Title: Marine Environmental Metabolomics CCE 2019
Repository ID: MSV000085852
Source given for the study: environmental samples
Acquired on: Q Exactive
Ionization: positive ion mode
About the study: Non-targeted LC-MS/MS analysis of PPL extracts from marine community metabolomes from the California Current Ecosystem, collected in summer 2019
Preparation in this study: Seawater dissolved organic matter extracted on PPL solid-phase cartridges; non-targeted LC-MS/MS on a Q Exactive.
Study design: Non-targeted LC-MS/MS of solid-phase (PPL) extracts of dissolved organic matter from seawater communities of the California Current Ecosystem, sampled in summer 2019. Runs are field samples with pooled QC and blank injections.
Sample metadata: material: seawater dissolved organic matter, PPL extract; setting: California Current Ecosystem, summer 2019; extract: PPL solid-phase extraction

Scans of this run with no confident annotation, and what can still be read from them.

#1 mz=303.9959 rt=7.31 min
[79.0549]=145 [C6H7+] / [81.0705]=1000 [C6H9+] / [82.0784]=242 / [98.0970]=258 / [107.0861]=82 [C8H11+] / [119.0861]=71 [C9H11+] / [131.0861]=66 [C10H11+] / [140.1071]=594 / [141.1151]=206 / [142.1228]=65 /
[145.1014]=76 / [149.0965]=108 / [177.0908]=102 / [205.0863]=57 / [209.1172]=74 / [226.0087]=594 [C10H9ClNOS+ (loss of C2H3ClO)] / [237.1126]=143 / [244.1405]=80 / [255.1222]=81 / [258.1539]=64 /
[268.0195]=460 [C12H11ClNO2S+ (loss of HCl)] / [286.1488]=134
Ion C12H12Cl2NO2S+, likely [M+H]+ of C12H11Cl2NO2S; structure open. (p = 0.72)

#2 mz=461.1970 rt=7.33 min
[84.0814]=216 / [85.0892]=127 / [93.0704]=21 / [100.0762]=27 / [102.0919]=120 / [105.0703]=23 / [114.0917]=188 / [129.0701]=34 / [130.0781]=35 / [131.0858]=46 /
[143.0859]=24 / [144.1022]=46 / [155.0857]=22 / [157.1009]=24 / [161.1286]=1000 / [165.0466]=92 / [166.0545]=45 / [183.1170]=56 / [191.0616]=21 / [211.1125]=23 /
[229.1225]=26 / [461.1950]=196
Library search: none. No confident formula. Low-mass fragments fit 161.1286 C7H17N2O2+, 114.0917 C6H12NO+, 102.0919 C5H12NO+.

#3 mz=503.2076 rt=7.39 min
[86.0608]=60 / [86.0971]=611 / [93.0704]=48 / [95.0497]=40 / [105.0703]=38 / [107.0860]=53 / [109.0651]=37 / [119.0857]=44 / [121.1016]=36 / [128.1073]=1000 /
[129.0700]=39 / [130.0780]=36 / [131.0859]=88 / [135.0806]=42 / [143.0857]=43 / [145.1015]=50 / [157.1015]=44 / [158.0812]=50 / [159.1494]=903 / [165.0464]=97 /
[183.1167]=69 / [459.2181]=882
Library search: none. Formula candidates: C18H35N2O14+, score 0.13. Precursor loses CO2 to 459.2181. Low-mass fragments fit 159.1494 C8H19N2O+, 131.0859 C10H11+, 128.1073 C7H14NO+, 107.0860 C8H11+.
